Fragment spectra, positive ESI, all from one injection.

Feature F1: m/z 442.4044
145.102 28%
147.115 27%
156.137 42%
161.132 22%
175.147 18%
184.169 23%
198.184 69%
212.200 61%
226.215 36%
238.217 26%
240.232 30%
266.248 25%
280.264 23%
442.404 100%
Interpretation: Tentative composition C30H52NO+. It comes off at 374 s.
Peak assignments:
  m/z 156.137 C9H18NO+
  m/z 175.147 C13H19+
  m/z 184.169 C11H22NO+
  m/z 198.184 C12H24NO+
  m/z 212.200 C13H26NO+
  m/z 226.215 C14H28NO+
  m/z 240.232 C15H30NO+
  m/z 280.264 C18H34NO+
  m/z 442.404 precursor
Structure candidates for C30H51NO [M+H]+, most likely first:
  C=C(C)C1CCC2(CO)CCC3(C)C(CCC4C5(C)CCCNC(C)(C)C5CCC43C)C12 (0.10)
  C=C(C)C1CCC2(CO)CCC3(C)C(CCC4C5(C)CCC(N)C(C)(C)C5CCC43C)C12 (0.06)
  CC1CCC2(CO)CCC3(C)C(=CCC4C5(C)CCCNC(C)(C)C5CCC43C)C2C1C (0.04)
  C=C(C)C1CCC2(C)C(CCC3C4C5OCC4(CCC5(C)C)CCC32C)C1(C)CCCN (0.04)
  CC(CO)C1CCC=C2CCC3(C)C(CCC4C5(C)CCCNC(C)(C)C5CCC43C)C21 (0.04)
  not listed (0.72)

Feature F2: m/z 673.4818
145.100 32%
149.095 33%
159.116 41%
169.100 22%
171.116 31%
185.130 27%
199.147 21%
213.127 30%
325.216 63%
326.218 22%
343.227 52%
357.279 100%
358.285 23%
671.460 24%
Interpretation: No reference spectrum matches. Formula: undetermined. It comes off at 370 s.

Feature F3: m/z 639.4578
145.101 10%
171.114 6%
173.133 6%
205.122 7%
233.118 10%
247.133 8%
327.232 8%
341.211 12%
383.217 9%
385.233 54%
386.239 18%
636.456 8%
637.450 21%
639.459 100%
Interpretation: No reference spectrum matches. Formula: undetermined. It comes off at 367 s.

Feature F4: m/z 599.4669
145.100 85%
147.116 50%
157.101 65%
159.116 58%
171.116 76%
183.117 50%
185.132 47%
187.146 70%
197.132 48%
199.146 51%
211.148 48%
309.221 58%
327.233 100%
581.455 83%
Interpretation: Ion C38H63O5+, likely [M+H]+ of C38H62O5; structure open. It comes off at 358 s.
Peak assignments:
  m/z 183.117 C14H15+
  m/z 197.132 C15H17+
  m/z 199.146 C15H19+
  m/z 211.148 C16H19+
  m/z 309.221 C22H29O+
  m/z 581.455 C38H61O4+ loss of H2O

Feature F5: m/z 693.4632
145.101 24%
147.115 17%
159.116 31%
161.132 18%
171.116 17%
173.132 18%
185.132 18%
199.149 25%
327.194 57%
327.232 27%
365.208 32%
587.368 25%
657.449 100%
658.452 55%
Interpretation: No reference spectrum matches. Formula: undetermined. It comes off at 372 s.

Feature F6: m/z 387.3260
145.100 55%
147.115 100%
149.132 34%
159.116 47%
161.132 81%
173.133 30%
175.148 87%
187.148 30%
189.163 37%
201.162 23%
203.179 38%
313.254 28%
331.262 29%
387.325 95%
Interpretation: Tentative composition C26H43O2+. It comes off at 371 s.
Peak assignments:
  m/z 149.132 C11H17+
  m/z 175.148 C13H19+
  m/z 187.148 C14H19+
  m/z 189.163 C14H21+
  m/z 201.162 C15H21+
  m/z 203.179 C15H23+
  m/z 331.262 C22H35O2+ loss of C4H8
  m/z 387.325 precursor

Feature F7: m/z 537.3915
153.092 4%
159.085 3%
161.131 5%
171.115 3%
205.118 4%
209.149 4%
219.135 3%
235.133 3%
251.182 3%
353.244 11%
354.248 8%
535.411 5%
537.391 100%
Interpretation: Ion formula C33H54NaO4+; adduct and structure open. Another ion of the same compound would help confirm this. It comes off at 381 s.

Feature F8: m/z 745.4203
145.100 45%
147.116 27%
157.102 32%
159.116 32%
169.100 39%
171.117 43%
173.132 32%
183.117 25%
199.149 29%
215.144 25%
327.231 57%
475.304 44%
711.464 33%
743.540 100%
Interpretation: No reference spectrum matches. Formula: undetermined. It comes off at 373 s.

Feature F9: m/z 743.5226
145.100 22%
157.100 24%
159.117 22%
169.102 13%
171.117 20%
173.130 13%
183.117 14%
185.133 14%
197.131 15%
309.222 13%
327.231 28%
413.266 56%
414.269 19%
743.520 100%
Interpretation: Ion C46H72NaO6+, likely [M+Na]+ of C46H72O6; structure open. Another ion of the same compound would help confirm this. It comes off at 362 s.
Peak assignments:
  m/z 183.117 C14H15+
  m/z 197.131 C15H17+
  m/z 327.231 C22H31O2+
  m/z 743.520 precursor

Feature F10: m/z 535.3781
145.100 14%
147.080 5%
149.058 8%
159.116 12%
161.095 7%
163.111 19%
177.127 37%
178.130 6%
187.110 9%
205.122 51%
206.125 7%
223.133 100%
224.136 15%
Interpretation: Tentative composition C35H51O4+. It comes off at 357 s.
Peak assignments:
  m/z 147.080 C10H11O+
  m/z 149.058 C9H9O2+
  m/z 161.095 C11H13O+
  m/z 163.111 C11H15O+
  m/z 177.127 C12H17O+
  m/z 187.110 C13H15O+
  m/z 205.122 C13H17O2+
  m/z 223.133 C13H19O3+

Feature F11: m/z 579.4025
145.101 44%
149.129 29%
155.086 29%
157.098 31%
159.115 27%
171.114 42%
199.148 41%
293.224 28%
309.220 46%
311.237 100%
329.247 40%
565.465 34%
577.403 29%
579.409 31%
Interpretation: Tentative composition C35H56NaO5+. Another ion of the same compound would help confirm this. It comes off at 359 s.
Peak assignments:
  m/z 155.086 C12H11+
  m/z 199.148 C15H19+
  m/z 309.220 C22H29O+
  m/z 311.237 C22H31O+
  m/z 329.247 C22H33O2+

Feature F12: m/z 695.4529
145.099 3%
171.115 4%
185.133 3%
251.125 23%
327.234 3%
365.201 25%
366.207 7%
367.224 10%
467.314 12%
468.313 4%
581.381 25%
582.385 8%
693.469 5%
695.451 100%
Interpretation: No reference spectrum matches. Formula: undetermined. It comes off at 370 s.

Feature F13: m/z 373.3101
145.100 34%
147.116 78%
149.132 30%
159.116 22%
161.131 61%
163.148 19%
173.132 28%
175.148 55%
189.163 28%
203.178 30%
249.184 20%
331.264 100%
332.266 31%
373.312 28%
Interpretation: Tentative composition C25H41O2+. It comes off at 357 s.
Peak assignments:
  m/z 149.132 C11H17+
  m/z 163.148 C12H19+
  m/z 175.148 C13H19+
  m/z 189.163 C14H21+
  m/z 203.178 C15H23+
  m/z 249.184 C16H25O2+
  m/z 373.312 precursor

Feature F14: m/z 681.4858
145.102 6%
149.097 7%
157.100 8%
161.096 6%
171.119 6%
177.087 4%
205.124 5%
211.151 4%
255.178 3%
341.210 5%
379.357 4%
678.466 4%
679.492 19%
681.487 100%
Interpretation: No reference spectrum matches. Formula: undetermined. It comes off at 384 s.

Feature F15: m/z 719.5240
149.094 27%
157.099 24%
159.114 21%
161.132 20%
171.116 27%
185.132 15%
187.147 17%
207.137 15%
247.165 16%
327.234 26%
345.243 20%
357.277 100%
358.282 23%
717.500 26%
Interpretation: Tentative composition C46H71O6+. This scan alone may not settle the call. It comes off at 353 s.

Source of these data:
Mass spectrometer: maXis
Sample metadata: run type: standard; method: LC-MS/MS, maXis Q-ToF, positive mode; material: synthetic acyl ester mixture with fatty acid C22:5
Study: Synthetic mixtures of acyl esters
Keywords: acyl esters, lipid
